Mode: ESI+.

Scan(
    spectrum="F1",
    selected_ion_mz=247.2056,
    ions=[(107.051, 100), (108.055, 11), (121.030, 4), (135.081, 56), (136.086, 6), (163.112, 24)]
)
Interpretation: Best ion formula, uncertain: C17H27O+. Some main peaks are unassigned, so the spectrum may be mixed. Retention time: 6.6 min.

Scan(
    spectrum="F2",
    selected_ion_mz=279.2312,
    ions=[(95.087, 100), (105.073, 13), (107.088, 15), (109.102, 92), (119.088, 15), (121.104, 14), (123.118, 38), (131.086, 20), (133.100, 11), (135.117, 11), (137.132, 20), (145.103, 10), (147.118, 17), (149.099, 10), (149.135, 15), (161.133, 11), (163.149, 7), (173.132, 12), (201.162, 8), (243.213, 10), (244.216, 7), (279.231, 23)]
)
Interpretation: Ion formula C18H31O2+; adduct and structure open. This scan alone may not settle the call. Some main peaks are unassigned, so the spectrum may be mixed. Retention time: 7.0 min.

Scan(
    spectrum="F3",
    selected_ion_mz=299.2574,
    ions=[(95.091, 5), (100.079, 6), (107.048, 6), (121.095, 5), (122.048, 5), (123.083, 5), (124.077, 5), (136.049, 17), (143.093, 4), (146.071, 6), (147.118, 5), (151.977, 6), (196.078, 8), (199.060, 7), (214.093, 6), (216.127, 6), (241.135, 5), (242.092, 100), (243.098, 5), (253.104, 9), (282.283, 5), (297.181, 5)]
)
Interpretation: Best ion formula, uncertain: C18H35O3+. This scan alone may not settle the call. Some main peaks are unassigned, so the spectrum may be mixed. Retention time: 6.9 min.

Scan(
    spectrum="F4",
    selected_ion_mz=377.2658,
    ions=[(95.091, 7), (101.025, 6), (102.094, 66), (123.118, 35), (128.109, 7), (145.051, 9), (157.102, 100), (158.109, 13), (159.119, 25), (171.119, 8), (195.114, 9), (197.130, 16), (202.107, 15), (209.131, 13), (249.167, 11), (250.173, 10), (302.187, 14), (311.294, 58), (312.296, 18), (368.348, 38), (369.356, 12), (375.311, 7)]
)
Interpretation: Ion formula C21H38NaO4+; adduct and structure open. Another ion of the same compound would help confirm this. Some main peaks are unassigned, so the spectrum may be mixed. Retention time: 6.9 min.

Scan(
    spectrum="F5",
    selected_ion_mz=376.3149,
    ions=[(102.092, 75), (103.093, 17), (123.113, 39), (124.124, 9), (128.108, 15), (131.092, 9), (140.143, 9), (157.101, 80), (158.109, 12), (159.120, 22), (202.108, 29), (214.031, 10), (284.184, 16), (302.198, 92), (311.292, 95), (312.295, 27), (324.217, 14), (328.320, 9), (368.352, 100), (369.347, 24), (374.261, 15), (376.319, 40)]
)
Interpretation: By mass alone: 140.143 C9H18N+, 128.108 C7H14NO+. Formula: undetermined. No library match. Retention time: 6.9 min.

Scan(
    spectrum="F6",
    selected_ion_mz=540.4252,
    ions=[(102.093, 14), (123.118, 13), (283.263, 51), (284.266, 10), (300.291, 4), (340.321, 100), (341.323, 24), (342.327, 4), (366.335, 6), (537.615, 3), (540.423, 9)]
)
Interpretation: C31H58NO6+; most likely C31H57NO6 as [M+H]+. No structure assigned. Class: Fatty Acyls. Retention time: 6.8 min.
Peaks:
102.093 = C5H12NO+
123.118 = C9H15+
283.263 = C18H35O2+
340.321 = C21H42NO2+
540.423 = C31H58NO6+ (precursor)
Chance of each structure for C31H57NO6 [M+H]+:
CCCCCCCCCCCCCCCC(=O)OCCN1C(C)(C)CC(OC(=O)CCC(=O)O)CC1(C)C (in silico): 0.23
other: 0.77

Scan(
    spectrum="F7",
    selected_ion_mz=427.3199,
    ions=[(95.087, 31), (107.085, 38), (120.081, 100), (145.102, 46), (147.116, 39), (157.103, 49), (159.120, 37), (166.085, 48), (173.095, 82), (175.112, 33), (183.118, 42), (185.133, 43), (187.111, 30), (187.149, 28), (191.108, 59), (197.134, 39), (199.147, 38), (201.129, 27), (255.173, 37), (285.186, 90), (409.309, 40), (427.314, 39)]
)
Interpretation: By mass alone: 145.102 C11H13+, 120.081 C8H10N+, 107.085 C8H11+, 95.087 C7H11+. Commonly read as 120.081 (phenylalanine immonium), though other structures fit. Formula: undetermined. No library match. Retention time: 7.4 min.

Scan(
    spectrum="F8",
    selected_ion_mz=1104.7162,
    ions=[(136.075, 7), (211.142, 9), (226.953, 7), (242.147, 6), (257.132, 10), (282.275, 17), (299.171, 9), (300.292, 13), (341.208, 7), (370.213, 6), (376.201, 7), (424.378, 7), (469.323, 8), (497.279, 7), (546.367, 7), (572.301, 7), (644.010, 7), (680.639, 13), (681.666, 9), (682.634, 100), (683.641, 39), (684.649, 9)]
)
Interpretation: C54H107NO19P+; most likely C54H106NO19P as [M+H]+. No structure assigned. Retention time: 6.6 min.
Peaks:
257.132 = C13H22O3P+
299.171 = C12H27O8+
300.292 = C18H38NO2+
341.208 = C15H34O6P+
424.378 = C26H50NO3+
682.634 = C42H84NO5+
Chance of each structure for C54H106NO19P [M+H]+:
MIPC-D (C24), CCCCCCCCCCCCCCCCCCCCCC(O)C(O)C(=O)NC(COP(=O)(O)OC1C(O)C(O)C(O)C(O)C1OC1OC(CO)C(O)C(O)C1O)C(O)C(O)CCCCCCCCCCCCCC: 0.38
other: 0.62

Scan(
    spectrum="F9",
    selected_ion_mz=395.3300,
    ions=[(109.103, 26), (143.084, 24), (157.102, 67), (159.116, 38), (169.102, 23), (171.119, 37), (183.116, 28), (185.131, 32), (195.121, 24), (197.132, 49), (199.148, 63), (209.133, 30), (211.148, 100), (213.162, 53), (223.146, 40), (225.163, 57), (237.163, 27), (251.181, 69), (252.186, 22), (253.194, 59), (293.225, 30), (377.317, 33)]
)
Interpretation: Best ion formula, uncertain: C28H43O+. Another ion of the same compound would help confirm this. Retention time: 7.2 min.
Peaks:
157.102 = C12H13+
169.102 = C13H13+
197.132 = C15H17+
199.148 = C15H19+
209.133 = C16H17+
211.148 = C16H19+
225.163 = C17H21+
237.163 = C18H21+
251.181 = C19H23+

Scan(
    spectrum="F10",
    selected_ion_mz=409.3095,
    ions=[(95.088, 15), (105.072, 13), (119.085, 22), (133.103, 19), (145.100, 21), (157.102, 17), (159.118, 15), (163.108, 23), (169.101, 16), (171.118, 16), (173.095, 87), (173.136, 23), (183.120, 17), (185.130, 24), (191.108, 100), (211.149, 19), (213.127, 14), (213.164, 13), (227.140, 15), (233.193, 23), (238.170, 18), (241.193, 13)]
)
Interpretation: Best ion formula, uncertain: C28H41O2+. Another ion of the same compound would help confirm this. Retention time: 7.4 min.

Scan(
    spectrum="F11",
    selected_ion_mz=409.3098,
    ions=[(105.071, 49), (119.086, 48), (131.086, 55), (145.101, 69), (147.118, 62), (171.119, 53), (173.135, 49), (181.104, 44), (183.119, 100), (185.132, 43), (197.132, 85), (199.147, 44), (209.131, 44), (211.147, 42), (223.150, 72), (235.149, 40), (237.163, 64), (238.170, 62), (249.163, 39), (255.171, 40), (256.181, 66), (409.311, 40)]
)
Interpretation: Best ion formula, uncertain: C28H41O2+. Retention time: 6.7 min.

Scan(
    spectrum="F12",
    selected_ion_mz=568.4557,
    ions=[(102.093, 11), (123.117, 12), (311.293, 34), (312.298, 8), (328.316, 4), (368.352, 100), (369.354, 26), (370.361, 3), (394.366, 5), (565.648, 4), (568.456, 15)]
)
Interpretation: C33H62NO6+; most likely C33H61NO6 as [M+H]+. No structure assigned. This scan alone may not settle the call. Retention time: 7.3 min.
Peaks:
123.117 = C9H15+
368.352 = C23H46NO2+
568.456 = C33H62NO6+ (precursor)
Chance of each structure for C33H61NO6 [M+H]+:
CCCCCCCCCCCCCCCCCC(=O)OCCN1C(C)(C)CC(OC(=O)CCC(=O)O)CC1(C)C (in silico): 0.15
other: 0.85

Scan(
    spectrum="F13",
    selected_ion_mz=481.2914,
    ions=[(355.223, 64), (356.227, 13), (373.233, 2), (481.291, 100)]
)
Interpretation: Best ion formula, uncertain: C28H42NaO5+. This scan alone may not settle the call. Retention time: 7.3 min.

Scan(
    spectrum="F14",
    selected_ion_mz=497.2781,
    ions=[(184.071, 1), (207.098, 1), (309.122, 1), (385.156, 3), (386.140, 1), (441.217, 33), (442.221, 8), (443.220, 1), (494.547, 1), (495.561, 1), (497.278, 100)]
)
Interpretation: Tentatively Cc1c(C)c(S(=O)(=O)NC(N)=NCCCC(N)C(=O)OC(C)(C)C)c(C)c2c1OC(C)(C)CC2 (C24H40N4O5S, [M+H]+). This scan alone may not settle the call. Retention time: 7.0 min.
Peaks:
385.156 = C16H25N4O5S+
441.217 = C20H33N4O5S+
497.278 = C24H41N4O5S+ (precursor)
Chance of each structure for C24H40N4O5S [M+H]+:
Cc1c(C)c(S(=O)(=O)NC(N)=NCCCC(N)C(=O)OC(C)(C)C)c(C)c2c1OC(C)(C)CC2: 0.54
other: 0.46

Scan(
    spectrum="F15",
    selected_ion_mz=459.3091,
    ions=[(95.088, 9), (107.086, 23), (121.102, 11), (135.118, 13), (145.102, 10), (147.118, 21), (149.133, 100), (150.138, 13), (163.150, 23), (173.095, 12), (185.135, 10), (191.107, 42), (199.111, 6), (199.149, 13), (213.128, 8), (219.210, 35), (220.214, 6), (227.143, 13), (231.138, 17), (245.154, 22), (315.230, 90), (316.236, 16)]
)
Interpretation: C28H43O5+; most likely C28H42O5 as [M+H]+. No structure assigned. Retention time: 7.3 min.
Peaks:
107.086 = C8H11+
121.102 = C9H13+
135.118 = C10H15+
145.102 = C11H13+
147.118 = C11H15+
149.133 = C11H17+
163.150 = C12H19+
191.107 = C12H15O2+
199.111 = C14H15O+
199.149 = C15H19+
213.128 = C15H17O+
219.210 = C16H27+
227.143 = C16H19O+
231.138 = C15H19O2+
245.154 = C16H21O2+
Chance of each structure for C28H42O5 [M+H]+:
Chaxine B, CC(C)C(C)C=CC(C)C1CCC2C(=CC(=O)OC3(C)CCC(O)CC3=O)C(=O)CCC21C: 0.19
other: 0.81

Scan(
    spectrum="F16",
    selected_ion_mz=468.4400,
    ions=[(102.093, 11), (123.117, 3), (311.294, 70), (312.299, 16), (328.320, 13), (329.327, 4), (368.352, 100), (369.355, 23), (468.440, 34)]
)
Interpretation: [M+H]+ of C29H57NO3; a weak lead is CCCCCCCCCCCCCCCCCC(=O)OCCN1C(C)(C)CC(O)CC1(C)C or something close to it. Retention time: 7.3 min.
Peaks:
311.294 = C20H39O2+
328.320 = C20H42NO2+
368.352 = C23H46NO2+
468.440 = C29H58NO3+ (precursor)
Chance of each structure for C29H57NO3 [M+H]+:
CCCCCCCCCCCCCCCCCC(=O)OCCN1C(C)(C)CC(O)CC1(C)C: 0.63
other: 0.37

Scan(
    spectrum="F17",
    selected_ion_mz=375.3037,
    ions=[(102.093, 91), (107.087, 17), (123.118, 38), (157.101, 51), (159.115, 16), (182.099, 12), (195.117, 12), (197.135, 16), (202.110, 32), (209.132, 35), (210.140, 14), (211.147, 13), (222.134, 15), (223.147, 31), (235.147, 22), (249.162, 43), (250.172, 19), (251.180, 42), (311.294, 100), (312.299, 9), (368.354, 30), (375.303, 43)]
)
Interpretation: Best ion formula, uncertain: C28H39+. This scan alone may not settle the call. Retention time: 7.0 min.

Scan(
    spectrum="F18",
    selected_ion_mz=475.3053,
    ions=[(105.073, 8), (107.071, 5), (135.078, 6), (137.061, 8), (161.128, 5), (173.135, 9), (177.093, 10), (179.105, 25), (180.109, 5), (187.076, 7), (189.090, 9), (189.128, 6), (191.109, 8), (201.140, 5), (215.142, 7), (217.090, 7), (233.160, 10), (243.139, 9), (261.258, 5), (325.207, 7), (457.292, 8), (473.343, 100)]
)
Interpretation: Best ion formula, uncertain: C28H43O6+. This scan alone may not settle the call. Some main peaks are unassigned, so the spectrum may be mixed. Retention time: 6.7 min.

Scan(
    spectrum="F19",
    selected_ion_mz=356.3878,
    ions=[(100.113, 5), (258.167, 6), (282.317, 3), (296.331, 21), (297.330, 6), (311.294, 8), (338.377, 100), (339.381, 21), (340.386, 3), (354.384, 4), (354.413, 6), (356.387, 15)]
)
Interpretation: Ion formula C23H50NO+; adduct and structure open. This scan alone may not settle the call. Retention time: 7.1 min.

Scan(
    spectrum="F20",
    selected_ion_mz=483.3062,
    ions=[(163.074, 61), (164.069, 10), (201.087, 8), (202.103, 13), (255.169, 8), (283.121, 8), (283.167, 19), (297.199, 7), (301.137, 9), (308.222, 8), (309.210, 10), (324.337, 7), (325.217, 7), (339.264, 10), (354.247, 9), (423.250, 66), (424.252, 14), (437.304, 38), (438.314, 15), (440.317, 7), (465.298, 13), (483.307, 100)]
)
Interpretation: Mass differences fit H2O to 465.298, CH2O2 to 437.304. Formula: undetermined. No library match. Retention time: 6.8 min.

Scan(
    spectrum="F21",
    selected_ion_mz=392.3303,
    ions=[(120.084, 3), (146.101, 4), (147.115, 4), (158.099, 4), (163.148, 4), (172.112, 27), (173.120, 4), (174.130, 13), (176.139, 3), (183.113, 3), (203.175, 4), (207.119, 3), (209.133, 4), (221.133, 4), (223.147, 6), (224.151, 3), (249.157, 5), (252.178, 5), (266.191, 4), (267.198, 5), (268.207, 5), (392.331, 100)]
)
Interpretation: Best ion formula, uncertain: C28H42N+. Retention time: 7.4 min.
Peaks:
163.148 = C12H19+
172.112 = C12H14N+
173.120 = C12H15N+•
207.119 = C16H15+
209.133 = C16H17+
221.133 = C17H17+
266.191 = C19H24N+
267.198 = C19H25N+•
268.207 = C19H26N+
392.331 = C28H42N+ (precursor)

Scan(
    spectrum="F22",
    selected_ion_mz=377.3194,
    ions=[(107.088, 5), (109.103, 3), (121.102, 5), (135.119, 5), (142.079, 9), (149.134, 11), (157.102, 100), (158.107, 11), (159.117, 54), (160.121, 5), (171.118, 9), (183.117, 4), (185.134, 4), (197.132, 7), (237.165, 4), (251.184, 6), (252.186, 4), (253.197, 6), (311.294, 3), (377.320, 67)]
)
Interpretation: Best ion formula, uncertain: C28H41+. Retention time: 7.2 min.
Peaks:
121.102 = C9H13+
149.134 = C11H17+
157.102 = C12H13+
159.117 = C12H15+
171.118 = C13H15+
185.134 = C14H17+
253.197 = C19H25+
377.320 = C28H41+ (precursor)

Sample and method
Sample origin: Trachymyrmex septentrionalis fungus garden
Instrument: maXis
Sample: extract: dichloromethane:methanol 2:1; material: fungus garden; method: C18 reversed phase, ESI positive, maXis Q-TOF
Title: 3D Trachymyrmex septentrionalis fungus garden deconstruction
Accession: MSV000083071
